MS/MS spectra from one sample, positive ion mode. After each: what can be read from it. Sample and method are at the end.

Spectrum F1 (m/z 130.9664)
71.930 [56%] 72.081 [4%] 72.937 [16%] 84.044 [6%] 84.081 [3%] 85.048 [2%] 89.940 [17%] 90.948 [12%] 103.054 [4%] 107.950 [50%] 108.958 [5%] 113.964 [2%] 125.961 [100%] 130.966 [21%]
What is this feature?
Reads as inorganic or metal-containing ion. Confidence 0.80. Retention time: 7.4 min.

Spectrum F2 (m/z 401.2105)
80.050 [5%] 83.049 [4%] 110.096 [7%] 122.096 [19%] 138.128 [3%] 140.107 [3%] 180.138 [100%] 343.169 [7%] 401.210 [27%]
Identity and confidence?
Ranked ion formulas (unconfirmed): C19H33N2O5S+ 0.53. If right, neutral C19H32N2O5S, [M+H]+. Assuming C19H33N2O5S+: fragments: 343.169 C16H27N2O4S+, 180.138 C11H18NO+, 122.096 C8H12N+, 110.096 C7H12N+, 83.049 C5H7O+, 80.050 C5H6N+. Retention time: 7.4 min.

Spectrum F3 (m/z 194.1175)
84.081 [99%](C5H10N+) 107.049 [11%](C7H7O+ (loss of C4H9NO)) 135.044 [100%](C8H7O2+ (loss of C3H9N)) 188.924 [7%] 194.118 [95%](C11H16NO2+ (precursor))
Identity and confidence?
[M+H-H2O]+ of C11H17NO3; best candidate, uncertain: isoproterenol, CC(C)NCC(O)c1ccc(O)c(O)c1. Confidence 0.54. Retention time: 7.4 min.
Candidates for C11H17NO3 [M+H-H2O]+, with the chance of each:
isoproterenol, CC(C)NCC(O)c1ccc(O)c(O)c1: 54%
other: 46%

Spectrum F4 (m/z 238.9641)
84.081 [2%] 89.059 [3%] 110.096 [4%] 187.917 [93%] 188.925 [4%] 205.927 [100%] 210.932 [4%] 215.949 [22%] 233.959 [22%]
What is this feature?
Reads as inorganic or metal-containing ion. Confidence 0.80. Retention time: 7.3 min.

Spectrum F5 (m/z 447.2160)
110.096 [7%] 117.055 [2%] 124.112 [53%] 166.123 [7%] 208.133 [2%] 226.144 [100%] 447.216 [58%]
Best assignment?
Ranked ion formulas (unconfirmed): C20H35N2O7S+ 0.50. If right, neutral C20H34N2O7S, [M+H]+. Assuming C20H35N2O7S+: assigned ions: 226.144 C12H20NO3+, 166.123 C10H16NO+, 124.112 C8H14N+, 110.096 C7H12N+. Retention time: 7.4 min.

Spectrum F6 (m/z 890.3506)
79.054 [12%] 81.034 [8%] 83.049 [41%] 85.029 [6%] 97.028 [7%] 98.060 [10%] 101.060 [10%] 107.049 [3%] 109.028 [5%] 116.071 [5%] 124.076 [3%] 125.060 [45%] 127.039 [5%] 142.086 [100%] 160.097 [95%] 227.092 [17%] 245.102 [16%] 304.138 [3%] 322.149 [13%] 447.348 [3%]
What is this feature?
Low-mass fragments fit 160.097 C7H14NO3+, 142.086 C7H12NO2+, 101.060 C5H9O2+, 97.028 C5H5O2+, 85.029 C4H5O2+, 83.049 C5H7O+, 81.034 C5H5O+, 79.054 C6H7+. Retention time: 7.4 min.

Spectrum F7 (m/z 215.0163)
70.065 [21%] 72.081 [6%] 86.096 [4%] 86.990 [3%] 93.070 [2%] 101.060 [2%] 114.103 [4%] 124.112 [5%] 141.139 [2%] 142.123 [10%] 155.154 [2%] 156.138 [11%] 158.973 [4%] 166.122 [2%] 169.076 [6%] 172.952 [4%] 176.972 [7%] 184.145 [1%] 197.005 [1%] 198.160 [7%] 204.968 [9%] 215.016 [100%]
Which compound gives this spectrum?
No confident match or formula. Retention time: 7.2 min.

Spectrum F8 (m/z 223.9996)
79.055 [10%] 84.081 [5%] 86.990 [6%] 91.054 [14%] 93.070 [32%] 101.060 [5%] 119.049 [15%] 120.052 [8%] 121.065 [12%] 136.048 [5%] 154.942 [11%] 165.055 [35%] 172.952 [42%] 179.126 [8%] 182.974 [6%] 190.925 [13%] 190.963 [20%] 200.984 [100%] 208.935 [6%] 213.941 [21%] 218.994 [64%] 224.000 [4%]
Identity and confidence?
Unknown. Retention time: 7.3 min.

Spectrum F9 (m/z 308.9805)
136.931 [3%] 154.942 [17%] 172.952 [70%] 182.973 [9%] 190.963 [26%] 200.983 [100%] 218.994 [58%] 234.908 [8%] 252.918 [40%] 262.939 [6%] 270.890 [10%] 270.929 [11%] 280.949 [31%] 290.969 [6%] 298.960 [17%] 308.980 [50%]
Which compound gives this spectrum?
Reads as inorganic or metal-containing ion. Confidence 0.80. Retention time: 7.2 min.

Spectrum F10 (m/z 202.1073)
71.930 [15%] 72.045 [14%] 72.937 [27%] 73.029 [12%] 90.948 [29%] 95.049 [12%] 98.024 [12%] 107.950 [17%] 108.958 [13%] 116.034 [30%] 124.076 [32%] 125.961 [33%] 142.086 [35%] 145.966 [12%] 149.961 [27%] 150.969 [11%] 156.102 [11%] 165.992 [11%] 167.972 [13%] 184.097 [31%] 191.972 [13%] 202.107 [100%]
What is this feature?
Composition C9H16NO4+; not identified further. Retention time: 7.3 min.

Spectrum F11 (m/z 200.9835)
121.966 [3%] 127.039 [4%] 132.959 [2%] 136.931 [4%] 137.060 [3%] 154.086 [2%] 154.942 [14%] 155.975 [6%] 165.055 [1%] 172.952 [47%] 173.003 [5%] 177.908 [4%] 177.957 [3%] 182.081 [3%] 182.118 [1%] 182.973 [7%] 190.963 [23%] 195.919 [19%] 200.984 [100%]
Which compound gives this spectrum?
Reads as inorganic or metal-containing ion. Confidence 0.80. Retention time: 7.2 min.

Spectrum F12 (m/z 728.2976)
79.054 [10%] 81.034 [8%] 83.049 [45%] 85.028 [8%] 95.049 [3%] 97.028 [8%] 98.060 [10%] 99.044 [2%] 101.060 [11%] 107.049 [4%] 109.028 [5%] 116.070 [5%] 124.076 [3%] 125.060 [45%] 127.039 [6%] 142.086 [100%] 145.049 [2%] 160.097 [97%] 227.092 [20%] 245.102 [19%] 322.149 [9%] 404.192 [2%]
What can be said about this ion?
Ranked ion formulas (unconfirmed): C30H50NO19+ 0.90. Assuming C30H50NO19+: main product ions: 322.149 C13H24NO8+, 245.102 C11H17O6+, 227.092 C11H15O5+, 160.097 C7H14NO3+, 127.039 C6H7O3+, 125.060 C7H9O2+, 109.028 C6H5O2+, 101.060 C5H9O2+, 97.028 C5H5O2+, 85.028 C4H5O2+, 83.049 C5H7O+, 81.034 C5H5O+, 79.054 C6H7+. Retention time: 7.4 min.

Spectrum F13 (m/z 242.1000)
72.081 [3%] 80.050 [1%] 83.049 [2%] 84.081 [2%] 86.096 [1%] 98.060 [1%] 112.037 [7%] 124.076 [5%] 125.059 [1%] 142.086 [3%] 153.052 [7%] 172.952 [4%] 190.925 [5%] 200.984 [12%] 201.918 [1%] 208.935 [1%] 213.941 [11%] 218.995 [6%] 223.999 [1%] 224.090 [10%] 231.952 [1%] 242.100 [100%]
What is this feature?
Composition C9H17NNaO5+; not identified further. Retention time: 7.3 min.

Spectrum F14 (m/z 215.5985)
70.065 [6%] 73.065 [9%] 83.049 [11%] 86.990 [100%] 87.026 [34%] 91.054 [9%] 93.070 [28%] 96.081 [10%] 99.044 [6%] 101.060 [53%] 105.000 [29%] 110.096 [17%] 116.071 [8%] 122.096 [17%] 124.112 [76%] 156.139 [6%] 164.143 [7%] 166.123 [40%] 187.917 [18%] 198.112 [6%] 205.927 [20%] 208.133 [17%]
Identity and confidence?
No annotation. Retention time: 7.3 min.

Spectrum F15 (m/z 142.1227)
72.937 [11%] 79.054 [4%] 81.070 [9%](C6H9+ (loss of C2H7NO)) 82.065 [2%] 83.049 [4%](C5H7O+ (loss of C3H9N)) 84.081 [100%](C5H10N+ (loss of C3H6O)) 90.948 [9%] 96.044 [2%] 96.081 [10%](C6H10N+ (loss of C2H6O)) 97.028 [3%] 97.065 [3%] 108.958 [5%] 113.964 [17%] 116.966 [3%] 118.967 [8%] 120.024 [3%] 124.076 [7%] 124.112 [7%](C8H14N+ (loss of H2O)) 125.023 [4%] 125.060 [11%] 131.974 [12%] 142.123 [71%](C8H16NO+ (precursor))
Which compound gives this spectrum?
Likely formula C8H15NO ([M+H]+, ion C8H16NO+). Confidence 0.72. Retention time: 7.3 min.
Candidates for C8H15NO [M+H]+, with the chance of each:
Hygrine, CC(=O)CC1CCCN1C: 25%
Pelletierine, CC(=O)CC1CCCCN1: 10%
other: 65%

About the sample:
Source: Solanum lycopersicum
Mass spectrometer: Q Exactive
Material: Roots
Method: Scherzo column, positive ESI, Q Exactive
Extract: methanol-water (1:1)
Study: Tomato Endophyte Positive Mode
Tags: Tomato, Endophyte
Accession: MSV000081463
